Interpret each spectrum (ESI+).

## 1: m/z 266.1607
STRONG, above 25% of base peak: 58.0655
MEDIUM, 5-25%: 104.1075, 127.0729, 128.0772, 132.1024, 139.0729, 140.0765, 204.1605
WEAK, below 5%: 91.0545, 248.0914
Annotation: Best ion formula, uncertain: C11H24NO6+. A better scan would help confirm this. Eluted at 391 s.
Assigned peaks: m/z 204.1605 C10H22NO3+ loss of CH2O3 | m/z 132.1024 C6H14NO2+ loss of C5H10O4 | m/z 104.1075 C5H14NO+ loss of C6H10O5 | m/z 91.0545 C7H7+ loss of C4H17NO6 | m/z 58.0655 C3H8N+

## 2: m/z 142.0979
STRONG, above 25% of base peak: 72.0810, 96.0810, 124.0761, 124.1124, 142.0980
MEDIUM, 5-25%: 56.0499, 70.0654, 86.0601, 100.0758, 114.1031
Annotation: C6H12N3O+; most likely C6H11N3O as [M+H]+. No structure assigned. Eluted at 391 s.
Assigned peaks: m/z 142.0980 C6H12N3O+ precursor | m/z 114.1031 C5H12N3+ loss of CO | m/z 100.0758 C5H10NO+ loss of CH2N2 | m/z 86.0601 C4H8NO+ loss of C2H4N2 | m/z 72.0810 C4H10N+ loss of C2H2N2O | m/z 70.0654 C4H8N+ loss of C2H4N2O | m/z 56.0499 C3H6N+ loss of C3H6N2O

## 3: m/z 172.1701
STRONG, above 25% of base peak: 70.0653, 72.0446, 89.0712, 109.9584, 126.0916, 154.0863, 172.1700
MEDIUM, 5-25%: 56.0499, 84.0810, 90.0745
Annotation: Best ion formula, uncertain: C10H22NO+. Much of the strong signal is not assigned to this ion. Eluted at 393 s.

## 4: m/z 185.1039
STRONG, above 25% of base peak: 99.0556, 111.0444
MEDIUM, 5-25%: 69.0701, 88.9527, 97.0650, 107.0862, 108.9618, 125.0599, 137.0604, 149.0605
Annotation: Best ion formula, uncertain: C7H13N4O2+. Eluted at 395 s.
Assigned peaks: m/z 99.0556 C4H7N2O+ loss of C3H6N2O | m/z 69.0701 C5H9+ loss of C2H4N4O2

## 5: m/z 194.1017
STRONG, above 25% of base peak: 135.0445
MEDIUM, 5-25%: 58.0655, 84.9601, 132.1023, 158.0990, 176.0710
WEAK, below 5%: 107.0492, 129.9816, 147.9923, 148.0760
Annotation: Low-mass fragments fit 132.1023 C6H14NO2+, 58.0655 C3H8N+. Eluted at 396 s.

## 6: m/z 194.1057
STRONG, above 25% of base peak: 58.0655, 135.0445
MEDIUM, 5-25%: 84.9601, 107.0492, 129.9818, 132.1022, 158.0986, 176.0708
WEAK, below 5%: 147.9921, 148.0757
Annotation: Low-mass fragments fit 58.0655 C3H8N+. Eluted at 396 s.

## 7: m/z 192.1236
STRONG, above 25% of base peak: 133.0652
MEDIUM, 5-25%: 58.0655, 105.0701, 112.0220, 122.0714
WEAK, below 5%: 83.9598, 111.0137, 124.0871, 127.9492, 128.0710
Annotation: Best ion formula, uncertain: C8H18NO4+. The call may need more than this one scan. Eluted at 400 s.

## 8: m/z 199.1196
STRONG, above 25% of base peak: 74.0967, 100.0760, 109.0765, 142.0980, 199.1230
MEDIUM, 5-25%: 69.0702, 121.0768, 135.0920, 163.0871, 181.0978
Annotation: Tentative formulas, best first: C8H15N4O2+ 0.44. Low-mass fragments fit 142.0980 C6H12N3O+, 135.0920 C8H11N2+, 121.0768 C7H9N2+, 109.0765 C6H9N2+, 100.0760 C5H10NO+, 74.0967 C4H12N+, 69.0702 C5H9+. Eluted at 409 s.

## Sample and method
Instrument: Q Exactive
Preparation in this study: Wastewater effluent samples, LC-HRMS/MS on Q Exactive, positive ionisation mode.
Material: wastewater effluent
Method: positive mode LC-MS/MS Q Exactive
Dataset: Retrospective Non-target Analysis to Support Regulatory Water Monitoring of Swiss Wastewater
MassIVE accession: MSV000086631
